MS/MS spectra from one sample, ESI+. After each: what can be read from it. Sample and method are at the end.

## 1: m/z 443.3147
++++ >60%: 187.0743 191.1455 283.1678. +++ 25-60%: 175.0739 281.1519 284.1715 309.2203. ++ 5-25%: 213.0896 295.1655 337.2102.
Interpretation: Tentative composition C28H43O4+. Much of the strong signal is not assigned to this ion. RT = 489 s

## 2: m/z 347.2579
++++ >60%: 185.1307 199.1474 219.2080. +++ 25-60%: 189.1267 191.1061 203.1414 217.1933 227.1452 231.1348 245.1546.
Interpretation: Tentative composition C22H35O3+. Much of the strong signal is not assigned to this ion. RT = 513 s

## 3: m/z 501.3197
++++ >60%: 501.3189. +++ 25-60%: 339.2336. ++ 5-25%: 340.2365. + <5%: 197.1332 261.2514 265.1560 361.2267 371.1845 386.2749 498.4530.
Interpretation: Tentative composition C30H45O6+. This scan alone may not settle the call. RT = 528 s

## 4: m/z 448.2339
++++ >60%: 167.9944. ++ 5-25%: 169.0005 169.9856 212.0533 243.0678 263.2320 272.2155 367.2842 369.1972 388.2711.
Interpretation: C25H38NO2S2+; most likely C25H37NO2S2 as [M+H]+. No structure assigned. This scan alone may not settle the call. RT = 540 s.
Peak formulas, by exact mass: 167.9944 C7H6NS2+; 212.0533 C13H10NS+
Candidates for C25H37NO2S2 [M+H]+, with the chance of each: CCCCCCC(O)CC=CCCCCCCCC(=O)Sc1nc2ccccc2s1 (in silico): 0.14; not listed: 0.86

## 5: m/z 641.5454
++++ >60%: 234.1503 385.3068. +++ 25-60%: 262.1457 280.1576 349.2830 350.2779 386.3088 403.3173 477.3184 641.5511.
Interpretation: Tentative composition C37H73N2O6+. This scan alone may not settle the call. RT = 548 s

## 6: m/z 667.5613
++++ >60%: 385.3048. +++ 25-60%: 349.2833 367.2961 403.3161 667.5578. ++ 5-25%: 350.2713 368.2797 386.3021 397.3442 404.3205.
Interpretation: C39H75N2O6+; most likely C39H74N2O6 as [M+H]+. No structure assigned. RT = 553 s.
Peak formulas, by exact mass: 349.2833 C21H37N2O2+; 350.2713 C24H34N2+•; 367.2961 C21H39N2O3+; 368.2797 C21H38NO4+; 385.3048 C21H41N2O4+; 403.3161 C21H43N2O5+; 667.5578 C39H75N2O6+ (precursor)

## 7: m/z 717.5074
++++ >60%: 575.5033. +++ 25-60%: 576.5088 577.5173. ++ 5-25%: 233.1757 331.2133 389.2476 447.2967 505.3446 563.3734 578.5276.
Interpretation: C39H74O9P+; most likely C39H73O9P as [M+H]+. No structure assigned. Likely class: Glycerophospholipids. RT = 556 s.
Peak formulas, by exact mass: 389.2476 C27H33O2+; 575.5033 C37H67O4+; 576.5088 C37H68O4+•; 577.5173 C37H69O4+
Candidates for C39H73O9P [M+H]+, with the chance of each: Phosphatidyl ethanol, CCCCCCC=CCCCCCCCC(=O)OC(COC(=O)CCCCCCCC=CCCCCCCCC)COP(=O)(O)OCCO: 0.30; CCCCCCC=CCCCCCCCCCC(=O)OC(COC(=O)CCCCCCCC=CCCCCCC)COP(=O)(O)OCCO: 0.30; not listed: 0.40

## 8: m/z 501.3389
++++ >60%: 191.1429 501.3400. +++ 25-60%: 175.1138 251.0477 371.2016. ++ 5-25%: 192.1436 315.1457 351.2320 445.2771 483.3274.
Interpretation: Precursor loses H2O to 483.3274, C4H8 to 445.2771. RT = 559 s

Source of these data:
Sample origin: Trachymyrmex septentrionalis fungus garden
MS platform: maXis
Method: C18 reversed phase, ESI, maXis Q-TOF
Material: fungus garden
Extract: dichloromethane/methanol
Project: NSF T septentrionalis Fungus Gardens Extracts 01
